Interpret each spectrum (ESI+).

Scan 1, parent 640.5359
TOP (above 50% of base peak): [89.0602]
HIGH (15-50%): [133.0863	71.0862 [C5H11+]	57.0705 [C4H9+]	85.1017 [C6H13+]	74.0971]
MID (4-15%): [177.1120	73.0653 [C4H9O+]	83.0859 [C6H11+]	117.0909 [C6H13O2+]]
LOW (below 4%): [97.1019	87.0443	140.0099	55.0548	107.0712]
[M+NH4]+ of C34H70O9; a weak lead is CCCCCCCCCCCCCCCCCCOCCOCCOCCOCCOCCOCCOCCOCCO or something close to it. Eluted at 11.9 min.
Possible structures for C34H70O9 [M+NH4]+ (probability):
- 0.62 CCCCCCCCCCCCCCCCCCOCCOCCOCCOCCOCCOCCOCCOCCO
- 0.38 other

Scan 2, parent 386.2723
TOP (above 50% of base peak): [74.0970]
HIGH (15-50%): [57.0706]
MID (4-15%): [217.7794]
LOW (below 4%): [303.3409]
Ranked ion formulas (unconfirmed): C21H40NO3S+ 0.43. Low-mass fragments fit 74.0970 C4H12N+. Eluted at 11.9 min.

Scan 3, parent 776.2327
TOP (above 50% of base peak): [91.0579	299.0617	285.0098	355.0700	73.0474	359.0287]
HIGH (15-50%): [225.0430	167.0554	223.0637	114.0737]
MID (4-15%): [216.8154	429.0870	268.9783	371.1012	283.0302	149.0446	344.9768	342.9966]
Likely siloxane background ion. Eluted at 11.9 min.

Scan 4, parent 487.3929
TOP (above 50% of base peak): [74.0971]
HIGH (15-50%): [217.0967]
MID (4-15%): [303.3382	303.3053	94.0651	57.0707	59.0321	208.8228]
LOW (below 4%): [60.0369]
Ranked ion formulas (unconfirmed): C27H55N2O3S+ 0.20. Low-mass fragments fit 74.0971 C4H12N+. Eluted at 11.9 min.

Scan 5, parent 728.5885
TOP (above 50% of base peak): [89.0603]
HIGH (15-50%): [133.0861	57.0705 [C4H9+]	71.0862 [C5H11+]	85.1017 [C6H13+]	74.0971]
MID (4-15%): [73.0653 [C4H9O+]	87.0446 [C4H7O2+]	177.1126	117.0912 [C6H13O2+]	69.0706 [C5H9+]	83.0861 [C6H11+]	97.1017 [C7H13+]]
LOW (below 4%): [300.8048	313.1241	655.3014	717.8032	519.1154]
[M+NH4]+ of C38H78O11; a weak lead is CCCCCCCCCCCCCCCCCCOCCOCCOCCOCCOCCOCCOCCOCCOCCOCCO or something close to it. Eluted at 11.9 min.
Possible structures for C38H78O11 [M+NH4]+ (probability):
- 0.69 CCCCCCCCCCCCCCCCCCOCCOCCOCCOCCOCCOCCOCCOCCOCCOCCO
- 0.31 other

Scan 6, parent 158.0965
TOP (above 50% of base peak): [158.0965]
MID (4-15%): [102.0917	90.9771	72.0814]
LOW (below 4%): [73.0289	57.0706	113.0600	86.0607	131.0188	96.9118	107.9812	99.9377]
Unknown. Eluted at 12.2 min.

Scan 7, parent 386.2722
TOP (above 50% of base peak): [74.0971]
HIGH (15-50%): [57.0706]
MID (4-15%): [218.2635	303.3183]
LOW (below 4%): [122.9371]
Ranked ion formulas (unconfirmed): C21H40NO3S+ 0.49. Low-mass fragments fit 74.0971 C4H12N+. Eluted at 12.2 min.

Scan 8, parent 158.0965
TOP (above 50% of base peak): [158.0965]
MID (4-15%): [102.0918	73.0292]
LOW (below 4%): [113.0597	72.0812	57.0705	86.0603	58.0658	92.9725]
Ion formula C11H12N+; adduct and structure open. Possibly formed in the source. Eluted at 11.8 min.

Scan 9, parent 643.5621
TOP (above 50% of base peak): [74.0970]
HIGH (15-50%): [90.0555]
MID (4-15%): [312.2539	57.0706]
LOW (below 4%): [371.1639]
Ranked ion formulas (unconfirmed): C37H75N2O6+ 0.90. Assuming C37H75N2O6+: main product ions: 312.2539 C18H34NO3+, 90.0555 C3H8NO2+, 74.0970 C4H12N+, 57.0706 C4H9+. Eluted at 12.2 min.

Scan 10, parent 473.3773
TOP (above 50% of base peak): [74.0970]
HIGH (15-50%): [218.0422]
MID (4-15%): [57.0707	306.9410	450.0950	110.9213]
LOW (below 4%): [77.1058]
Ranked ion formulas (unconfirmed): C26H53N2O3S+ 0.12. Low-mass fragments fit 74.0970 C4H12N+. Eluted at 12.2 min.

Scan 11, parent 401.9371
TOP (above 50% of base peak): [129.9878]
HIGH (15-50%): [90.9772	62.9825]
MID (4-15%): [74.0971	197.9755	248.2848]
Likely inorganic or metal-containing ion. Eluted at 12.2 min.

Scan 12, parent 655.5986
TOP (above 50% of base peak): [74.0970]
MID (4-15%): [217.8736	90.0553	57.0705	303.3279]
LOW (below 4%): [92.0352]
Ranked ion formulas (unconfirmed): C39H79N2O5+ 0.47. Low-mass fragments fit 90.0553 C3H8NO2+, 74.0970 C4H12N+, 57.0705 C4H9+. Eluted at 12.0 min.

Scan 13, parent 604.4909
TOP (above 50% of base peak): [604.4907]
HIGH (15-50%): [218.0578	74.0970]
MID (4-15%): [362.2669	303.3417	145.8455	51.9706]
Ion formula probably C35H67NNaO5+. Another ion of the same compound would help confirm this. Eluted at 11.8 min.

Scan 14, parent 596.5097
TOP (above 50% of base peak): [89.0602]
HIGH (15-50%): [133.0859	74.0970	57.0706 [C4H9+]	71.0862 [C5H11+]	85.1017 [C6H13+]	154.1231 [C9H16NO+]]
MID (4-15%): [171.1494	83.0857 [C6H11+]	177.1129	73.0652 [C4H9O+]	87.0443 [C4H7O2+]	69.0707 [C5H9+]]
LOW (below 4%): [573.7076	449.4543	107.0706	574.0415	390.0942]
Ion formula probably C32H70NO8+. Eluted at 11.9 min.

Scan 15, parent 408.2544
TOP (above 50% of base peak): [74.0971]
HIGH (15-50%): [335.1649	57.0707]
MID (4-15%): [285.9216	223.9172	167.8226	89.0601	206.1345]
Ranked ion formulas (unconfirmed): C26H34NO3+ 0.23. Low-mass fragments fit 89.0601 C4H9O2+, 74.0971 C4H12N+. Eluted at 12.0 min.

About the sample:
Source given for the study: environmental samples
Mass spectrometer: Q Exactive HF
Preparation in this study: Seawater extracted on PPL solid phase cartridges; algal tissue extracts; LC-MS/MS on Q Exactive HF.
Setting: kelp forest site 1
Material: seawater dissolved organic matter
Water position: Benthos
Extract: PPL solid phase extraction
Data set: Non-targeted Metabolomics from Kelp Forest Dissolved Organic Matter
